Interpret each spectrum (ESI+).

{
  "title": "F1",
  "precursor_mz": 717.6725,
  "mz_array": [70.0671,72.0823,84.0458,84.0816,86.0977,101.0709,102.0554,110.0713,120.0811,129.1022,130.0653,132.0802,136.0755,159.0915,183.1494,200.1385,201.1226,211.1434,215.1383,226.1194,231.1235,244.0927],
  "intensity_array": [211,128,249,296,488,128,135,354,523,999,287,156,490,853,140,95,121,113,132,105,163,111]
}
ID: By mass alone: 159.0915 C10H11N2+, 136.0755 C8H10NO+, 130.0653 C9H8N+, 129.1022 C6H13N2O+, 120.0811 C8H10N+, 110.0713 C5H8N3+, 102.0554 C4H8NO2+, 101.0709 C4H9N2O+. Commonly read as 159.0915 (tryptophan immonium), 136.0755 (tyrosine immonium), 130.0653 (indole methylene), though other structures fit. Elutes at 301 s.

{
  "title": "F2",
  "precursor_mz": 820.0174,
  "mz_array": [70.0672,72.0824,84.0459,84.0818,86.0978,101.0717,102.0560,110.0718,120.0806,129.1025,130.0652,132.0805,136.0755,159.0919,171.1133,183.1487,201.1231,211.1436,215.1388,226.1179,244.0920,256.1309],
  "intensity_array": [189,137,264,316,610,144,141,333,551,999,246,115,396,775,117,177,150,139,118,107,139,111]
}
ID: By mass alone: 171.1133 C8H15N2O2+, 159.0919 C10H11N2+, 136.0755 C8H10NO+, 132.0805 C9H10N+, 130.0652 C9H8N+, 129.1025 C6H13N2O+, 120.0806 C8H10N+, 110.0718 C5H8N3+. Commonly read as 159.0919 (tryptophan immonium), 136.0755 (tyrosine immonium), 130.0652 (indole methylene), though other structures fit. Elutes at 302 s.

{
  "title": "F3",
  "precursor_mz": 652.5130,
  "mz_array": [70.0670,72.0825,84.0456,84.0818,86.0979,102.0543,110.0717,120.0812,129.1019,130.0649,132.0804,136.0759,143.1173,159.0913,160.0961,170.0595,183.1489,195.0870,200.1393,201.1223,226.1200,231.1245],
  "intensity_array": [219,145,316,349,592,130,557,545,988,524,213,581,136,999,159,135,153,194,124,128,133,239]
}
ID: By mass alone: 159.0913 C10H11N2+, 136.0759 C8H10NO+, 132.0804 C9H10N+, 130.0649 C9H8N+, 129.1019 C6H13N2O+, 120.0812 C8H10N+, 110.0717 C5H8N3+. Commonly read as 159.0913 (tryptophan immonium), 136.0759 (tyrosine immonium), 130.0649 (indole methylene), though other structures fit. Elutes at 303 s.

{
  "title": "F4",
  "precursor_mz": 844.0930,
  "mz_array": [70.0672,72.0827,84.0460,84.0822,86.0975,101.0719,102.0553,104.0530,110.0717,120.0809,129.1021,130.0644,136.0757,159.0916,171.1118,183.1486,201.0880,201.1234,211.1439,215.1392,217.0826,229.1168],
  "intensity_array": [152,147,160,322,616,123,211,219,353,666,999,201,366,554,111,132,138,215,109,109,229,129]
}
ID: By mass alone: 159.0916 C10H11N2+, 136.0757 C8H10NO+, 129.1021 C6H13N2O+, 120.0809 C8H10N+, 110.0717 C5H8N3+, 102.0553 C4H8NO2+. Commonly read as 159.0916 (tryptophan immonium), 136.0757 (tyrosine immonium), 120.0809 (phenylalanine immonium), though other structures fit. Elutes at 303 s.

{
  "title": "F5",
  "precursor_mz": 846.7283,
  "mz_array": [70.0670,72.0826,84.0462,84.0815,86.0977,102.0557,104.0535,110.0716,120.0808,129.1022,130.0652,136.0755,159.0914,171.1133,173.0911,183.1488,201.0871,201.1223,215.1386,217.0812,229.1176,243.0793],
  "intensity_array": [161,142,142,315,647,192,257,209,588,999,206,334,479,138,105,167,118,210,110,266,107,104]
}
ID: By mass alone: 171.1133 C8H15N2O2+, 159.0914 C10H11N2+, 136.0755 C8H10NO+, 130.0652 C9H8N+, 129.1022 C6H13N2O+, 120.0808 C8H10N+, 110.0716 C5H8N3+. Commonly read as 159.0914 (tryptophan immonium), 136.0755 (tyrosine immonium), 130.0652 (indole methylene), though other structures fit. Elutes at 304 s.

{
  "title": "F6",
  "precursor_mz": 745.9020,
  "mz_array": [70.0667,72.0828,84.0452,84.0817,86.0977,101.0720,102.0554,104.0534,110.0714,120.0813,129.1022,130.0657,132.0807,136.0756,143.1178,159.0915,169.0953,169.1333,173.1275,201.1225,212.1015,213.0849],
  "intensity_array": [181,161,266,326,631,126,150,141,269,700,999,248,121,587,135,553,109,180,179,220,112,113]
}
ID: By mass alone: 169.1333 C9H17N2O+, 159.0915 C10H11N2+, 143.1178 C7H15N2O+, 136.0756 C8H10NO+, 132.0807 C9H10N+, 130.0657 C9H8N+, 129.1022 C6H13N2O+, 120.0813 C8H10N+, 110.0714 C5H8N3+, 102.0554 C4H8NO2+. Commonly read as 159.0915 (tryptophan immonium), 136.0756 (tyrosine immonium), 130.0657 (indole methylene), though other structures fit. Elutes at 304 s.

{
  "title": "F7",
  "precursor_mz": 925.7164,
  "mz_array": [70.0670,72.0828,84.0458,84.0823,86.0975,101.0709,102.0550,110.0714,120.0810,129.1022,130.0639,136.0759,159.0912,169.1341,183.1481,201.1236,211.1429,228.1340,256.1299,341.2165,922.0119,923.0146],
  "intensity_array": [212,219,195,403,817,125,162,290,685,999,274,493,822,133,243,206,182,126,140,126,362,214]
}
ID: By mass alone: 169.1341 C9H17N2O+, 136.0759 C8H10NO+, 129.1022 C6H13N2O+, 120.0810 C8H10N+, 110.0714 C5H8N3+, 102.0550 C4H8NO2+, 101.0709 C4H9N2O+. Commonly read as 136.0759 (tyrosine immonium), 120.0810 (phenylalanine immonium), 110.0714 (histidine immonium), though other structures fit. Elutes at 304 s.

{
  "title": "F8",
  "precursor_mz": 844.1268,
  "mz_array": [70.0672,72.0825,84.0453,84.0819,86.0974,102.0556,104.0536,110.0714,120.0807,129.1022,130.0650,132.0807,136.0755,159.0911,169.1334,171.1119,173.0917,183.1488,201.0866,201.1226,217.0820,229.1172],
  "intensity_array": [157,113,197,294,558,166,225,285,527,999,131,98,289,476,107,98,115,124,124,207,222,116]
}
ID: By mass alone: 173.0917 C7H13N2O3+, 169.1334 C9H17N2O+, 136.0755 C8H10NO+, 132.0807 C9H10N+, 130.0650 C9H8N+, 129.1022 C6H13N2O+, 120.0807 C8H10N+, 110.0714 C5H8N3+. Commonly read as 136.0755 (tyrosine immonium), 120.0807 (phenylalanine immonium), 110.0714 (histidine immonium), though other structures fit. Elutes at 305 s.

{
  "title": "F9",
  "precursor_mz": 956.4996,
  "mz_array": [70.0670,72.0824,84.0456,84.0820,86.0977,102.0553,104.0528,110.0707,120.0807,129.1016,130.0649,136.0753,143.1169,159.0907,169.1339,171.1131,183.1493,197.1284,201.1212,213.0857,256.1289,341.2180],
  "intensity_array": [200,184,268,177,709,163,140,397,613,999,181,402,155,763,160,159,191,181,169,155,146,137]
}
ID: By mass alone: 171.1131 C8H15N2O2+, 169.1339 C9H17N2O+, 130.0649 C9H8N+, 120.0807 C8H10N+, 102.0553 C4H8NO2+. Commonly read as 130.0649 (indole methylene), 120.0807 (phenylalanine immonium), though other structures fit. Elutes at 305 s.

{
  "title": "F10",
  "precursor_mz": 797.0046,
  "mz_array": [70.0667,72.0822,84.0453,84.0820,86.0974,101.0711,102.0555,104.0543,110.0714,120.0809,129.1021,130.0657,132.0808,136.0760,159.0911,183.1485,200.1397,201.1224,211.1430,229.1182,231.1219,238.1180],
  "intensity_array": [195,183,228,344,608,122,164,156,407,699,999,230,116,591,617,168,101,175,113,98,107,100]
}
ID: By mass alone: 136.0760 C8H10NO+, 132.0808 C9H10N+, 130.0657 C9H8N+, 129.1021 C6H13N2O+, 120.0809 C8H10N+, 110.0714 C5H8N3+, 102.0555 C4H8NO2+, 101.0711 C4H9N2O+. Commonly read as 136.0760 (tyrosine immonium), 130.0657 (indole methylene), 120.0809 (phenylalanine immonium), though other structures fit. Elutes at 306 s.

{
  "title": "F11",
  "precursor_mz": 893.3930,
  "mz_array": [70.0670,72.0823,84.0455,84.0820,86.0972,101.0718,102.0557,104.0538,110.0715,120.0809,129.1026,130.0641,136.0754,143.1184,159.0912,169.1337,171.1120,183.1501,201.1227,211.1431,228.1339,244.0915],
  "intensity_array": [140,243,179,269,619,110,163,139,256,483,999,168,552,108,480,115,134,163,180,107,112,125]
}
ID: By mass alone: 169.1337 C9H17N2O+, 143.1184 C7H15N2O+, 136.0754 C8H10NO+, 129.1026 C6H13N2O+, 120.0809 C8H10N+, 110.0715 C5H8N3+. Commonly read as 136.0754 (tyrosine immonium), 120.0809 (phenylalanine immonium), 110.0715 (histidine immonium), though other structures fit. Elutes at 306 s.

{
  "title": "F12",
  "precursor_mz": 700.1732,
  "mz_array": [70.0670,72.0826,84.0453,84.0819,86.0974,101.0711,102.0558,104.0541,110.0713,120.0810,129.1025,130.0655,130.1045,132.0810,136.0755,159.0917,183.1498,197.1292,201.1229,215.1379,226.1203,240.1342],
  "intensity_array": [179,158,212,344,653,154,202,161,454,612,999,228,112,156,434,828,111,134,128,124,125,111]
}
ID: By mass alone: 159.0917 C10H11N2+, 136.0755 C8H10NO+, 132.0810 C9H10N+, 130.0655 C9H8N+, 129.1025 C6H13N2O+, 120.0810 C8H10N+, 110.0713 C5H8N3+, 101.0711 C4H9N2O+. Commonly read as 159.0917 (tryptophan immonium), 136.0755 (tyrosine immonium), 130.0655 (indole methylene), though other structures fit. Elutes at 306 s.

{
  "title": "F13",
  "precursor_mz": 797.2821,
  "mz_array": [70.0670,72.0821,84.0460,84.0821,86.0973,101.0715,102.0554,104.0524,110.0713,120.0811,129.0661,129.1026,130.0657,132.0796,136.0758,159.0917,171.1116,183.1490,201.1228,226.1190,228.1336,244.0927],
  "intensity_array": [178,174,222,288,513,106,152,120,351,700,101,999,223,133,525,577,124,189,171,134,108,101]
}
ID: By mass alone: 159.0917 C10H11N2+, 136.0758 C8H10NO+, 130.0657 C9H8N+, 129.1026 C6H13N2O+, 129.0661 C5H9N2O2+, 120.0811 C8H10N+, 110.0713 C5H8N3+, 102.0554 C4H8NO2+, 101.0715 C4H9N2O+. Commonly read as 159.0917 (tryptophan immonium), 136.0758 (tyrosine immonium), 130.0657 (indole methylene), though other structures fit. Elutes at 307 s.

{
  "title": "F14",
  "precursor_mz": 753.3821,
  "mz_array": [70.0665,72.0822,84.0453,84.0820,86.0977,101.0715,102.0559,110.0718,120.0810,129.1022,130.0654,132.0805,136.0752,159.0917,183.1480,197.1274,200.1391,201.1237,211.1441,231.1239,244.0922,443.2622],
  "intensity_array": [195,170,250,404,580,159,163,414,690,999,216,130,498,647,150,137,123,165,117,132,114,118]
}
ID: By mass alone: 159.0917 C10H11N2+, 132.0805 C9H10N+, 130.0654 C9H8N+, 129.1022 C6H13N2O+, 120.0810 C8H10N+, 110.0718 C5H8N3+, 101.0715 C4H9N2O+. Commonly read as 159.0917 (tryptophan immonium), 130.0654 (indole methylene), 120.0810 (phenylalanine immonium), though other structures fit. Elutes at 307 s.

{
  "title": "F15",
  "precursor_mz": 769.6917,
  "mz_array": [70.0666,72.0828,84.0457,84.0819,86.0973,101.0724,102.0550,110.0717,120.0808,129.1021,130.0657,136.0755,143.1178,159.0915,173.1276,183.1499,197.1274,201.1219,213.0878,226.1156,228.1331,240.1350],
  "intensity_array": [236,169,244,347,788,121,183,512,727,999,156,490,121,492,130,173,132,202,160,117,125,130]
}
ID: By mass alone: 159.0915 C10H11N2+, 143.1178 C7H15N2O+, 136.0755 C8H10NO+, 130.0657 C9H8N+, 129.1021 C6H13N2O+, 120.0808 C8H10N+, 110.0717 C5H8N3+, 102.0550 C4H8NO2+. Commonly read as 159.0915 (tryptophan immonium), 136.0755 (tyrosine immonium), 130.0657 (indole methylene), though other structures fit. Elutes at 307 s.

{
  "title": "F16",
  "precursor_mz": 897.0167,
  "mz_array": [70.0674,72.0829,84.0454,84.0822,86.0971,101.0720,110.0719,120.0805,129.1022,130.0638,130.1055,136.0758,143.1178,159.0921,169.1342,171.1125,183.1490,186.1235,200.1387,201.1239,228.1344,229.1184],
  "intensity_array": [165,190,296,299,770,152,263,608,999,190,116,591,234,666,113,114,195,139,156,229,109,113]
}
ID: By mass alone: 171.1125 C8H15N2O2+, 169.1342 C9H17N2O+, 159.0921 C10H11N2+, 143.1178 C7H15N2O+, 136.0758 C8H10NO+, 129.1022 C6H13N2O+, 120.0805 C8H10N+, 110.0719 C5H8N3+. Commonly read as 159.0921 (tryptophan immonium), 136.0758 (tyrosine immonium), 120.0805 (phenylalanine immonium), though other structures fit. Elutes at 309 s.

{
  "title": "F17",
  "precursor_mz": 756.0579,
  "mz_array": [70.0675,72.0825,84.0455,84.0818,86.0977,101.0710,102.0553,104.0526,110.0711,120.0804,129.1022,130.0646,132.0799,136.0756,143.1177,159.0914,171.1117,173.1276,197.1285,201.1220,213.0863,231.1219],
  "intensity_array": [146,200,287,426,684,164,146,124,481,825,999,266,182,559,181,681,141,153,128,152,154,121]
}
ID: By mass alone: 159.0914 C10H11N2+, 143.1177 C7H15N2O+, 136.0756 C8H10NO+, 129.1022 C6H13N2O+, 120.0804 C8H10N+, 110.0711 C5H8N3+, 102.0553 C4H8NO2+, 101.0710 C4H9N2O+. Commonly read as 159.0914 (tryptophan immonium), 136.0756 (tyrosine immonium), 120.0804 (phenylalanine immonium), though other structures fit. Elutes at 309 s.

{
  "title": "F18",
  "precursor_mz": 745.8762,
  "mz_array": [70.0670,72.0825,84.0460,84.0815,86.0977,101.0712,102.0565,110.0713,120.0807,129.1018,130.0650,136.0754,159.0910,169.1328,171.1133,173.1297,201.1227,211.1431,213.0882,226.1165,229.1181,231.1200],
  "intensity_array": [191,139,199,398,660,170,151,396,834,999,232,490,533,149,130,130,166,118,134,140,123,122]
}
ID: By mass alone: 171.1133 C8H15N2O2+, 136.0754 C8H10NO+, 130.0650 C9H8N+, 120.0807 C8H10N+, 110.0713 C5H8N3+, 101.0712 C4H9N2O+. Commonly read as 136.0754 (tyrosine immonium), 130.0650 (indole methylene), 120.0807 (phenylalanine immonium), though other structures fit. Elutes at 309 s.

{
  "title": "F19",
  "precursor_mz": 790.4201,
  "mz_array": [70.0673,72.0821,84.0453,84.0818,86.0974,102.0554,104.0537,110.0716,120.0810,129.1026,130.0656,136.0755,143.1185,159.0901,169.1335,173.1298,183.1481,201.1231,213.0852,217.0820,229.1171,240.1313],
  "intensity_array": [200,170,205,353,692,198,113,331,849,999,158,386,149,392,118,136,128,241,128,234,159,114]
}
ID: By mass alone: 169.1335 C9H17N2O+, 143.1185 C7H15N2O+, 136.0755 C8H10NO+, 130.0656 C9H8N+, 129.1026 C6H13N2O+, 120.0810 C8H10N+, 110.0716 C5H8N3+, 102.0554 C4H8NO2+. Commonly read as 136.0755 (tyrosine immonium), 130.0656 (indole methylene), 120.0810 (phenylalanine immonium), though other structures fit. Elutes at 310 s.

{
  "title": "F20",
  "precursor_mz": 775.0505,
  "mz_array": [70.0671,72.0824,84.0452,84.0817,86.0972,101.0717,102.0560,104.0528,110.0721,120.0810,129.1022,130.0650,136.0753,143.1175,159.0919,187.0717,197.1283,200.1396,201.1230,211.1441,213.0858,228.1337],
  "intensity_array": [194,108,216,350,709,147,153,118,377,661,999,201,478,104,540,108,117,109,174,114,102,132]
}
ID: By mass alone: 159.0919 C10H11N2+, 136.0753 C8H10NO+, 130.0650 C9H8N+, 129.1022 C6H13N2O+, 120.0810 C8H10N+. Commonly read as 159.0919 (tryptophan immonium), 136.0753 (tyrosine immonium), 130.0650 (indole methylene), though other structures fit. Elutes at 310 s.

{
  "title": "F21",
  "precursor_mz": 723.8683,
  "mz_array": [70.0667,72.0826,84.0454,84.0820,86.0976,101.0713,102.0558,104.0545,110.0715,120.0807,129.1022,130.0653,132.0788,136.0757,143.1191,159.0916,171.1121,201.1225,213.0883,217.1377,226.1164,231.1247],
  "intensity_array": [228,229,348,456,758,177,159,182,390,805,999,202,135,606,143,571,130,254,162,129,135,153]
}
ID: By mass alone: 159.0916 C10H11N2+, 136.0757 C8H10NO+, 130.0653 C9H8N+, 129.1022 C6H13N2O+, 120.0807 C8H10N+, 110.0715 C5H8N3+, 101.0713 C4H9N2O+. Commonly read as 159.0916 (tryptophan immonium), 136.0757 (tyrosine immonium), 130.0653 (indole methylene), though other structures fit. Elutes at 311 s.

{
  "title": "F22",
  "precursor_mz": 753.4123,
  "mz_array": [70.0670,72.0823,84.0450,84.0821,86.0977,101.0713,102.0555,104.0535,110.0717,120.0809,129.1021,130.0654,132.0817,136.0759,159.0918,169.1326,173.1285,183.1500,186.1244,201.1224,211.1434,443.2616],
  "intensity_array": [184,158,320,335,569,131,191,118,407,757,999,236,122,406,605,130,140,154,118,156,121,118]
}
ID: By mass alone: 173.1285 C8H17N2O2+, 159.0918 C10H11N2+, 136.0759 C8H10NO+, 130.0654 C9H8N+, 129.1021 C6H13N2O+, 120.0809 C8H10N+, 110.0717 C5H8N3+, 102.0555 C4H8NO2+, 101.0713 C4H9N2O+. Commonly read as 159.0918 (tryptophan immonium), 136.0759 (tyrosine immonium), 130.0654 (indole methylene), though other structures fit. Elutes at 312 s.

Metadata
Organism or sample type: Rattus sp.
Mass spectrometer: maXis
Preparation in this study: C18 reversed-phase UHPLC with Bruker maXis Impact, positive polarity LC-MS/MS.
Run details: material: pelvic floor muscle; extract: dilution 1X
Dataset: Rat Pelvic Floor Muscles Test Dataset Upload 2
Tags: rat, pelvic floor muscles, pregnancy
